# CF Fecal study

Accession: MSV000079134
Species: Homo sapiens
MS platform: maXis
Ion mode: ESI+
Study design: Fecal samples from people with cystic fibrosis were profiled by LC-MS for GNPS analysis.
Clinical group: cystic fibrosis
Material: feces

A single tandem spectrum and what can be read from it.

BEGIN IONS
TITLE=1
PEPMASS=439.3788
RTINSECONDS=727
95.085 3 C7H11+
109.099 2
165.162 2
183.173 13 C12H23O+
439.378 100 C27H51O4+ (precursor)
END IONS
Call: Ion formula probably C27H51O4+.
